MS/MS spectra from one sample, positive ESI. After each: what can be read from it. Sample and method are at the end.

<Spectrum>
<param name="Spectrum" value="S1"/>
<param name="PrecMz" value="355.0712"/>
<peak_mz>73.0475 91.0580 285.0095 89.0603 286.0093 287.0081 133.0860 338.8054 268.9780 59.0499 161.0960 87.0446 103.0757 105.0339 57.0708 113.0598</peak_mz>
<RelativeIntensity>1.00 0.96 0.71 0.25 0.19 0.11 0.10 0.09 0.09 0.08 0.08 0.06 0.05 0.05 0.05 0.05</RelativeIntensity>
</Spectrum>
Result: Reads as siloxane background ion. Observed at 5.1 min.

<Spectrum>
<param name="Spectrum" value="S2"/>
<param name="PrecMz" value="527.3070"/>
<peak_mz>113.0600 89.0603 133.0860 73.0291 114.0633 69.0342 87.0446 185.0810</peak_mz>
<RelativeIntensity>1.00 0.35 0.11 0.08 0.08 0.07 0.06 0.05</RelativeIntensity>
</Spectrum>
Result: Fragments with one fitting formula: 113.0600 C6H9O2+, 89.0603 C4H9O2+, 87.0446 C4H7O2+, 73.0291 C3H5O2+, 69.0342 C4H5O+. Observed at 5.2 min.

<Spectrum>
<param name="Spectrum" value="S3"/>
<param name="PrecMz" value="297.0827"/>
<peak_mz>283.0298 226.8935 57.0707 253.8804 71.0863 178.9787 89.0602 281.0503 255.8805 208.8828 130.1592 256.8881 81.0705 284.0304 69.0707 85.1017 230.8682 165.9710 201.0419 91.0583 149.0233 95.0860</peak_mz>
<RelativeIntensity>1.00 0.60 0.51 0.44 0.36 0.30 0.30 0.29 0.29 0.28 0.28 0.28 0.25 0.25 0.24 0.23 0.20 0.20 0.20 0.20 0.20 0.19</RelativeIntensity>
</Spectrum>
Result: Fragments with one fitting formula: 95.0860 C7H11+, 89.0602 C4H9O2+, 85.1017 C6H13+, 81.0705 C6H9+, 71.0863 C5H11+, 69.0707 C5H9+, 57.0707 C4H9+. Observed at 5.2 min.

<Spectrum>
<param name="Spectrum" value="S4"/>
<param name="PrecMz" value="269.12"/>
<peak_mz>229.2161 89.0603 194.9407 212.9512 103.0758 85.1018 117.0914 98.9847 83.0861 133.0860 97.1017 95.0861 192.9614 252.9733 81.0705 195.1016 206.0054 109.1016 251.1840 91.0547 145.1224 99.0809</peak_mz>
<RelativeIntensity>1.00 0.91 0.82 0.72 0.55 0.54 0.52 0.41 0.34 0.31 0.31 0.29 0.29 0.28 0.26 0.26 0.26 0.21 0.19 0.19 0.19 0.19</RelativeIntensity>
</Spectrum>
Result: Fragments with one fitting formula: 117.0914 C6H13O2+, 109.1016 C8H13+, 103.0758 C5H11O2+, 99.0809 C6H11O+, 97.1017 C7H13+, 95.0861 C7H11+, 91.0547 C7H7+, 89.0603 C4H9O2+, 85.1018 C6H13+, 83.0861 C6H11+, 81.0705 C6H9+. Observed at 5.2 min.

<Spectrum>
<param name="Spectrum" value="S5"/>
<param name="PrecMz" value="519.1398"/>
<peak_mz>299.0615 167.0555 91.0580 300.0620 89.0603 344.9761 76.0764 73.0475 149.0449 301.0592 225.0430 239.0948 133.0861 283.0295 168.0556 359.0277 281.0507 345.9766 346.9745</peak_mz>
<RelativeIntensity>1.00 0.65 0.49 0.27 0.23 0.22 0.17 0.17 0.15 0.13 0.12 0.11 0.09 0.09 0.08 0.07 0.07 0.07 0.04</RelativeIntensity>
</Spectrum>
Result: Reads as siloxane background ion. Observed at 5.1 min.

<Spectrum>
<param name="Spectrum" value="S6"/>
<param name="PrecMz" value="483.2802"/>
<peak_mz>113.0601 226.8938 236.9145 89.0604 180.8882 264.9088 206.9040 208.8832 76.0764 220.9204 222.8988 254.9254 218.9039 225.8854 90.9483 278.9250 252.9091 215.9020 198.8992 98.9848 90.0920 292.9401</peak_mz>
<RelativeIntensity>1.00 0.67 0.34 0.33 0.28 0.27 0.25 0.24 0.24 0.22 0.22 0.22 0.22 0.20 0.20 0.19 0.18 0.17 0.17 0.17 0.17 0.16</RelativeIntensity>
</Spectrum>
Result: Fragments with one fitting formula: 113.0601 C6H9O2+, 90.0920 C4H12NO+, 89.0604 C4H9O2+, 76.0764 C3H10NO+. Observed at 5.1 min.

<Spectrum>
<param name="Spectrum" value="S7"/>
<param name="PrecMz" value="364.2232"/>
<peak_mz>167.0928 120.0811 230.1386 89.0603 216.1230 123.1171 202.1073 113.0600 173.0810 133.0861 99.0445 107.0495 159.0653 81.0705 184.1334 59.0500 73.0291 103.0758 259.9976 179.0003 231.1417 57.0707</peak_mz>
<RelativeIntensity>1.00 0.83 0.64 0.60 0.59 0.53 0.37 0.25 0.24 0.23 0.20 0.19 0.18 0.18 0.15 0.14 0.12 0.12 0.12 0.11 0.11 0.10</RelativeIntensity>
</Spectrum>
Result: Fragments with one fitting formula: 133.0861 C6H13O3+, 123.1171 C9H15+, 120.0811 C8H10N+, 113.0600 C6H9O2+, 107.0495 C7H7O+, 103.0758 C5H11O2+, 99.0445 C5H7O2+, 89.0603 C4H9O2+, 81.0705 C6H9+, 73.0291 C3H5O2+, 59.0500 C3H7O+, 57.0707 C4H9+. Observed at 5.2 min.

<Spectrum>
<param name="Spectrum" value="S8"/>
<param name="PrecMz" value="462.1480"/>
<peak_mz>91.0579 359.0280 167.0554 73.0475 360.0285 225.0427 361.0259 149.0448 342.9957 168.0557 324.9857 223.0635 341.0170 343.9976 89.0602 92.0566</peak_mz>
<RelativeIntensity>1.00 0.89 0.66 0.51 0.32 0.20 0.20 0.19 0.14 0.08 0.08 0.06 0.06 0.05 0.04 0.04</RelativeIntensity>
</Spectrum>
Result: Reads as siloxane background ion. Observed at 5.1 min.

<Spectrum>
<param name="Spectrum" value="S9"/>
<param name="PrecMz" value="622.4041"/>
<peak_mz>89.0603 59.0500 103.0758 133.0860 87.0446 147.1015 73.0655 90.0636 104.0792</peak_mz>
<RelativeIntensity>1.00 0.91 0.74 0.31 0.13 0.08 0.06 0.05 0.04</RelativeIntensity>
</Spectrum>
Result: Fragments with one fitting formula: 103.0758 C5H11O2+, 89.0603 C4H9O2+, 87.0446 C4H7O2+, 73.0655 C4H9O+, 59.0500 C3H7O+. Observed at 5.1 min.

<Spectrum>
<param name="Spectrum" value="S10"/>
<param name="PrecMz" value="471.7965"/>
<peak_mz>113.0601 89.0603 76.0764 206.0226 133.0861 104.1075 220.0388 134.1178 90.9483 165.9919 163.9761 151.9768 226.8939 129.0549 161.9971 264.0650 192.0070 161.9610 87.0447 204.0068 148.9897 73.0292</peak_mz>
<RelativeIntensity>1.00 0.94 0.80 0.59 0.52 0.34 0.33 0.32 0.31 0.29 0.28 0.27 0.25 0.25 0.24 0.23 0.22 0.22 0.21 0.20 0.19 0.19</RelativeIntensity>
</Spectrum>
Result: Fragments with one fitting formula: 134.1178 C6H16NO2+, 133.0861 C6H13O3+, 129.0549 C6H9O3+, 113.0601 C6H9O2+, 104.1075 C5H14NO+, 89.0603 C4H9O2+, 87.0447 C4H7O2+, 76.0764 C3H10NO+, 73.0292 C3H5O2+. Observed at 5.0 min.

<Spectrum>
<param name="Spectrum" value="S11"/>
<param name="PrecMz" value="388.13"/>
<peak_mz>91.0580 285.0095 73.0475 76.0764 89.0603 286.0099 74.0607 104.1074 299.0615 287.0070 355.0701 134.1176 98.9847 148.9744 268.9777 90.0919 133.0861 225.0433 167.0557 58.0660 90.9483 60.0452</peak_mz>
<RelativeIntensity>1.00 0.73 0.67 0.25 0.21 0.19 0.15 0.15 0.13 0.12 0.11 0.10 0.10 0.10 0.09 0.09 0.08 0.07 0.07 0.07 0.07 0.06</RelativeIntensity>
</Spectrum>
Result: Reads as siloxane background ion. Observed at 5.0 min.

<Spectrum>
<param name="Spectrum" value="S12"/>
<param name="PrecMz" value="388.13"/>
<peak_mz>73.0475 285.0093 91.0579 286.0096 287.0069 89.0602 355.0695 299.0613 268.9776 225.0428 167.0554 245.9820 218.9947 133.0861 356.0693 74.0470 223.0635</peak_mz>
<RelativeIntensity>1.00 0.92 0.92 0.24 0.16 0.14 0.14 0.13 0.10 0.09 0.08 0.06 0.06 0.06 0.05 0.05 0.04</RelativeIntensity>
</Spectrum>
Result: Reads as siloxane background ion. Observed at 5.1 min.

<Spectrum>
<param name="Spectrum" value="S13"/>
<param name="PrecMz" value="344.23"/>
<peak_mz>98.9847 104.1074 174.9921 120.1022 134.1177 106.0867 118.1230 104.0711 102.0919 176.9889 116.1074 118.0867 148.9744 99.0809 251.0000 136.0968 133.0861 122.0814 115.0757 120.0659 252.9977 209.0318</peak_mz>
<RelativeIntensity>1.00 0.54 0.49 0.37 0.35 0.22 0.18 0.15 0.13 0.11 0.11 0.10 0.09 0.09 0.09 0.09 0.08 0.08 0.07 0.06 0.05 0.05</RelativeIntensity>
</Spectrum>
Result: Fragments with one fitting formula: 136.0968 C5H14NO3+, 134.1177 C6H16NO2+, 133.0861 C6H13O3+, 122.0814 C4H12NO3+, 120.1022 C5H14NO2+, 120.0659 C4H10NO3+, 118.1230 C6H16NO+, 118.0867 C5H12NO2+, 116.1074 C6H14NO+, 115.0757 C6H11O2+, 106.0867 C4H12NO2+, 104.1074 C5H14NO+, 104.0711 C4H10NO2+, 102.0919 C5H12NO+, 99.0809 C6H11O+. Observed at 4.9 min.

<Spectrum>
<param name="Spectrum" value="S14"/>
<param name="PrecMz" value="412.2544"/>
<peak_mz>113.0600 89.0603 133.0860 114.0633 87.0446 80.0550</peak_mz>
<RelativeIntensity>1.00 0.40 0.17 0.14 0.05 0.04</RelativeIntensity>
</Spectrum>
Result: Fragments with one fitting formula: 113.0600 C6H9O2+, 89.0603 C4H9O2+, 87.0446 C4H7O2+. Observed at 5.2 min.

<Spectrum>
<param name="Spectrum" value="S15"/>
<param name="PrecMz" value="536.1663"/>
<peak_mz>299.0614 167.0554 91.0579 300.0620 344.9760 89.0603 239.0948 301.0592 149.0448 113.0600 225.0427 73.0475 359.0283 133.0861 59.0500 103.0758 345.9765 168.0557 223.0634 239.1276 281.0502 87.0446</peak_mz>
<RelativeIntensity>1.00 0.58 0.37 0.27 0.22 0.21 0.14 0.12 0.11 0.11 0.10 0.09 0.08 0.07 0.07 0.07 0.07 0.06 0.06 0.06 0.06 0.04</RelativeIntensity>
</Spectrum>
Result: Reads as siloxane background ion. Observed at 5.1 min.

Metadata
Sample origin: Theonella swinhoei
Mass spectrometer: Q Exactive
Preparation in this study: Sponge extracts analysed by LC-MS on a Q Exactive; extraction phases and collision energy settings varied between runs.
Data set: Theonella swinhoei (white chemotype)
